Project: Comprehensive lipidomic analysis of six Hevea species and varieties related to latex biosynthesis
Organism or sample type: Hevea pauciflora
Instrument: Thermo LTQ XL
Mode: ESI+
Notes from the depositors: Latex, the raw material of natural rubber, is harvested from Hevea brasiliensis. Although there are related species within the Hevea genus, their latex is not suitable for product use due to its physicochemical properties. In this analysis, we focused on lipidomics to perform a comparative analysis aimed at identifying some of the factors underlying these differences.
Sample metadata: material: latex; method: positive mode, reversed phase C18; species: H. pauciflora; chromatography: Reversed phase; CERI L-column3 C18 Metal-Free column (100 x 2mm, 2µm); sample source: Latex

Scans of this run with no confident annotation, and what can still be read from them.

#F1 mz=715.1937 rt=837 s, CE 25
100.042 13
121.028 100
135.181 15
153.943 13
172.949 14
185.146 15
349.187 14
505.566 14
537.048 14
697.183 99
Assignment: Candidate ion formulas, none certain: C28H40KN2O17+ 0.56. The first would be C28H40N2O17 as [M+K]+. Assuming C28H40KN2O17+: assigned ions: 697.183 C28H38KN2O16+, 537.048 C17H22KO17+, 349.187 C17H30KN2O3+, 121.028 C7H5O2+.

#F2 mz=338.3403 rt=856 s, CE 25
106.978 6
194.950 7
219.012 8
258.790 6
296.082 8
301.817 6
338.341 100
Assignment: Ion formula probably C22H44NO+. This scan alone may not settle the call.

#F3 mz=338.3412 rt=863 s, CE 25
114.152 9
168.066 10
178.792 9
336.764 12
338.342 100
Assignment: The ion is C22H44NO+. This scan alone may not settle the call.

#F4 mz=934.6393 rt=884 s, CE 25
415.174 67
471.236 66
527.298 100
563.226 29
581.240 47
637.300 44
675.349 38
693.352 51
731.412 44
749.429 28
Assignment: Ion formula probably C56H88NO10+. This scan alone may not settle the call.

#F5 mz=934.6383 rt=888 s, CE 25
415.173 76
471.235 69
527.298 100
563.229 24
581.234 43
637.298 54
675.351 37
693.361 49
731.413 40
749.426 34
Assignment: [M+NH4]+ of C56H84O10; best candidate, uncertain: CC(C)(C)c1cc(CCC(=O)OCC(CO)(COC(=O)CCc2cc(C(C)(C)C)c(O)c(C(C)(C)C)c2)COC(=O)CCc2cc(C(C)(C)C)c(O)c(C(C)(C)C)c2)cc(C(C)(C)C)c1O.
Possible structures for C56H84O10 [M+NH4]+ (probability): CC(C)(C)c1cc(CCC(=O)OCC(CO)(COC(=O)CCc2cc(C(C)(C)C)c(O)c(C(C)(C)C)c2)COC(=O)CCc2cc(C(C)(C)C)c(O)c(C(C)(C)C)c2)cc(C(C)(C)C)c1O, p=0.67; something else, p=0.33
Peak formulas, by exact mass: 693.361: C40H53O10+; 637.298: C36H45O10+; 581.234: C32H37O10+; 527.298: C31H43O7+; 471.235: C27H35O7+; 415.173: C23H27O7+

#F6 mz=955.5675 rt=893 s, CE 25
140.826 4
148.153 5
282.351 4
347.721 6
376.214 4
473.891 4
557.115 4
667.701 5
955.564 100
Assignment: Ion formula probably C56H84KO10+. Another ion of the same compound would help confirm this.

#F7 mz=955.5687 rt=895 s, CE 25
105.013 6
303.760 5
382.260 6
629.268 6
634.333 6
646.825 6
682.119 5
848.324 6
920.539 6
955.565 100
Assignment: Ion formula probably C56H84KO10+. Another ion of the same compound would help confirm this.

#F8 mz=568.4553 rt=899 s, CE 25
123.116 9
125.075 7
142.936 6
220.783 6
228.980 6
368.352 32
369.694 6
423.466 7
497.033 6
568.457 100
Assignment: Ion formula probably C33H62NO6+. This scan alone may not settle the call.

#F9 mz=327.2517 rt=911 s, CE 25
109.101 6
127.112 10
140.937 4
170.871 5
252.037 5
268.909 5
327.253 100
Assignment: Ion formula probably C19H35O4+. This scan alone may not settle the call.

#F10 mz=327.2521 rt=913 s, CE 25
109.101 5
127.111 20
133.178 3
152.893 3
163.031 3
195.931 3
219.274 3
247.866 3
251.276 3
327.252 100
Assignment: Ion formula probably C19H35O4+.
Peak formulas, by exact mass: 327.252: C19H35O4+ (precursor); 127.111: C8H15O+; 109.101: C8H13+

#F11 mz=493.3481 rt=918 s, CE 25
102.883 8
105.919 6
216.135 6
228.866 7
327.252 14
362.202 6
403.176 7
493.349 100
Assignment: Ion formula probably C27H50NaO6+. This scan alone may not settle the call.

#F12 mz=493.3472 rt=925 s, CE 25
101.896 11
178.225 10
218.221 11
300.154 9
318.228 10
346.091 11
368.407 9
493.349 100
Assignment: Ion formula probably C27H50NaO6+. This scan alone may not settle the call.

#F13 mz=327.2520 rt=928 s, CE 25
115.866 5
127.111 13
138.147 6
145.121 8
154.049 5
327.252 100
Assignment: Ion formula probably C19H35O4+.
Peak formulas, by exact mass: 327.252: C19H35O4+ (precursor); 145.121: C8H17O2+ (loss of C11H18O2); 127.111: C8H15O+

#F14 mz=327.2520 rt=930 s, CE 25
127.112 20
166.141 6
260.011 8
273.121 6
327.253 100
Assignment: Ion formula probably C19H35O4+.

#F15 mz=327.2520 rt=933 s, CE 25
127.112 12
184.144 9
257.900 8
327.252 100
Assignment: Ion formula probably C19H35O4+. This scan alone may not settle the call.

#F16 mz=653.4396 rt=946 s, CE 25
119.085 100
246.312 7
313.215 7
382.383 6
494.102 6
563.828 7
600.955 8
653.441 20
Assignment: Ion formula probably C40H61O7+.
Peak formulas, by exact mass: 653.441: C40H61O7+ (precursor); 313.215: C21H29O2+; 119.085: C9H11+

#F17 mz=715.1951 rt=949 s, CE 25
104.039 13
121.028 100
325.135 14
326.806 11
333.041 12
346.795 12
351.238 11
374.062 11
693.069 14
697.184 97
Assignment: Candidate ion formulas, none certain: C31H37F2N2O13S+ 0.82; C33H35N2O16+ 0.15. The first would be C31H36F2N2O13S as [M+H]+. Assuming C31H37F2N2O13S+: fragments: 697.184 C31H35F2N2O12S+, 121.028 C7H5O2+.

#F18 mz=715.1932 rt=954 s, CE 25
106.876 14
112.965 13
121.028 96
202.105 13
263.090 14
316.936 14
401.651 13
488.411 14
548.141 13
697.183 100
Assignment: Not annotated.

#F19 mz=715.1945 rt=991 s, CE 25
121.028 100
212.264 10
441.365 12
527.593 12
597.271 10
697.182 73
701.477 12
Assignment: Losses from the precursor: H2O to 697.182. Candidate ion formulas, none certain: C45H31O9+ 0.45.

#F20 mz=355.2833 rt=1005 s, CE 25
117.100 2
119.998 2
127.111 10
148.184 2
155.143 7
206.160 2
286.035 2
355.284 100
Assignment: Ion formula probably C21H39O4+.
Peak formulas, by exact mass: 355.284: C21H39O4+ (precursor); 155.143: C10H19O+; 127.111: C8H15O+

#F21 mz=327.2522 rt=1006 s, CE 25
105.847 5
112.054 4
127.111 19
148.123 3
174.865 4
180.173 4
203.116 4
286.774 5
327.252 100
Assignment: Ion formula probably C19H35O4+.

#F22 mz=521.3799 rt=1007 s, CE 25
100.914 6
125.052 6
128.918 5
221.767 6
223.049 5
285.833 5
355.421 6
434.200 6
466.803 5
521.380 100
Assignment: Ion formula probably C29H54NaO6+. This scan alone may not settle the call.

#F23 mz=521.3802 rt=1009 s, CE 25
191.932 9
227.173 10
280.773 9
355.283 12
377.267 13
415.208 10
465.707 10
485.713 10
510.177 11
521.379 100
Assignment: Ion formula probably C29H54NaO6+. This scan alone may not settle the call.

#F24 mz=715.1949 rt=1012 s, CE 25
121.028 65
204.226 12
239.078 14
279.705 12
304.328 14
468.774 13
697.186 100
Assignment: Candidate ion formulas, none certain: C31H37F2N2O13S+ 0.85; C33H35N2O16+ 0.12. The first would be C31H36F2N2O13S as [M+H]+.

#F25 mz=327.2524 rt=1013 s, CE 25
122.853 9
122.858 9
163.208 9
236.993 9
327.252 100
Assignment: Ion formula probably C19H35O4+.

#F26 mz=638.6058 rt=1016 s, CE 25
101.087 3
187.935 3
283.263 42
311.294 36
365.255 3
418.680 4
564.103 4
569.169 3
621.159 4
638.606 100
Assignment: The ion is C40H80NO4+. This scan alone may not settle the call.

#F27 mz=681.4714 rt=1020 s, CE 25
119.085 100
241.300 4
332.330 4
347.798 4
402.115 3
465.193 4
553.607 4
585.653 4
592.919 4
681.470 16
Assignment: Candidate ion formulas, none certain: C42H65O7+ 0.11.

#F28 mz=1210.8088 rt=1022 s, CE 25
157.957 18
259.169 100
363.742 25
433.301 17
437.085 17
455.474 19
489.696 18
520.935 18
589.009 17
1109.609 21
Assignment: Ion formula probably C61H109N11NaO12+. This scan alone may not settle the call.
Possible structures for C61H109N11O12 [M+Na]+ (probability): Cyclosporin B, CC=CCC(C)C(O)C1C(=O)NC(C)C(=O)N(C)CC(=O)N(C)C(CC(C)C)C(=O)NC(C(C)C)C(=O)N(C)C(CC(C)C)C(=O)NC(C)C(=O)NC(C)C(=O)N(C)C(CC(C)C)C(=O)N(C)C(CC(C)C)C(=O)N(C)C(C(C)C)C(=O)N1C, p=0.14; Cyclosporin E, CC=CCC(C)C(O)C1C(=O)NC(CC)C(=O)N(C)CC(=O)N(C)C(CC(C)C)C(=O)NC(C(C)C)C(=O)N(C)C(CC(C)C)C(=O)NC(C)C(=O)NC(C)C(=O)N(C)C(CC(C)C)C(=O)N(C)C(CC(C)C)C(=O)NC(C(C)C)C(=O)N1C, p=0.05; cyclosporin A metabolite M21, CC=CCC(C)C(O)C1C(=O)NC(CC)C(=O)N(C)CC(=O)NC(CC(C)C)C(=O)NC(C(C)C)C(=O)N(C)C(CC(C)C)C(=O)NC(C)C(=O)NC(C)C(=O)N(C)C(CC(C)C)C(=O)N(C)C(CC(C)C)C(=O)N(C)C(C(C)C)C(=O)N1C, p=0.03; something else, p=0.78
Peak formulas, by exact mass: 259.169: C17H23O2+

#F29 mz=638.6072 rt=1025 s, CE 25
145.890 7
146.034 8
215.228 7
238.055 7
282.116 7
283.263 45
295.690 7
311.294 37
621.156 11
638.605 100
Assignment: Ion formula probably C40H80NO4+.

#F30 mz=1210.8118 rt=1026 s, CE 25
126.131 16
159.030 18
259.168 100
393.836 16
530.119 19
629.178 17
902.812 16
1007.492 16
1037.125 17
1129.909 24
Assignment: Ion formula probably C61H109N11NaO12+. This scan alone may not settle the call. Some main peaks are unassigned, so the spectrum may be mixed.

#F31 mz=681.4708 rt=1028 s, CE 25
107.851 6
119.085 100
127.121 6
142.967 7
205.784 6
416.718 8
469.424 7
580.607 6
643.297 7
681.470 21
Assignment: Candidate ion formulas, none certain: C42H65O7+ 0.20.

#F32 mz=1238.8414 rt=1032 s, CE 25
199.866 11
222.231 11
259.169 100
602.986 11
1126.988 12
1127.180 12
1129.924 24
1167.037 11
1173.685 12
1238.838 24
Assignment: Ion formula probably C63H113N11NaO12+. This scan alone may not settle the call.

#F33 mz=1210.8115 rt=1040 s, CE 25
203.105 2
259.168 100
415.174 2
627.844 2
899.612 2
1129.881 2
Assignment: Ion formula probably C61H109N11NaO12+. This scan alone may not settle the call.
Possible structures for C61H109N11O12 [M+Na]+ (probability): Cyclosporin B, CC=CCC(C)C(O)C1C(=O)NC(C)C(=O)N(C)CC(=O)N(C)C(CC(C)C)C(=O)NC(C(C)C)C(=O)N(C)C(CC(C)C)C(=O)NC(C)C(=O)NC(C)C(=O)N(C)C(CC(C)C)C(=O)N(C)C(CC(C)C)C(=O)N(C)C(C(C)C)C(=O)N1C, p=0.14; Cyclosporin E, CC=CCC(C)C(O)C1C(=O)NC(CC)C(=O)N(C)CC(=O)N(C)C(CC(C)C)C(=O)NC(C(C)C)C(=O)N(C)C(CC(C)C)C(=O)NC(C)C(=O)NC(C)C(=O)N(C)C(CC(C)C)C(=O)N(C)C(CC(C)C)C(=O)NC(C(C)C)C(=O)N1C, p=0.05; cyclosporin A metabolite M21, CC=CCC(C)C(O)C1C(=O)NC(CC)C(=O)N(C)CC(=O)NC(CC(C)C)C(=O)NC(C(C)C)C(=O)N(C)C(CC(C)C)C(=O)NC(C)C(=O)NC(C)C(=O)N(C)C(CC(C)C)C(=O)N(C)C(CC(C)C)C(=O)N(C)C(C(C)C)C(=O)N1C, p=0.03; something else, p=0.78
Peak formulas, by exact mass: 259.168: C17H23O2+

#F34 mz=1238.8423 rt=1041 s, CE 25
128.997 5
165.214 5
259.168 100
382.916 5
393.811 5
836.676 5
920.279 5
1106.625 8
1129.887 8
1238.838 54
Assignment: Ion formula probably C63H113N11NaO12+.
Possible structures for C63H113N11O12 [M+Na]+ (probability): Alisporivir, CC=CCC(C)C(O)C1C(=O)NC(CC)C(=O)N(C)C(C)C(=O)N(CC)C(C(C)C)C(=O)NC(C(C)C)C(=O)N(C)C(CC(C)C)C(=O)NC(C)C(=O)NC(C)C(=O)N(C)C(CC(C)C)C(=O)N(C)C(CC(C)C)C(=O)N(C)C(C(C)C)C(=O)N1C, p=0.30; CC=CCC(C)C(O)C1C(=O)NC(CC)C(=O)N(C)C(C)C(=O)N(C)C(CC(C)C)C(=O)NC(C(C)C)C(=O)N(C)C(CC(C)C)C(=O)NC(C)C(=O)NC(C)C(=O)N(C)C(CC(C)C)C(=O)N(C)C(CC(C)C)C(=O)N(C)C(C(C)C)C(=O)N1C, p=0.03; something else, p=0.67
Peak formulas, by exact mass: 1238.838: C63H113N11NaO12+ (precursor); 259.168: C17H23O2+
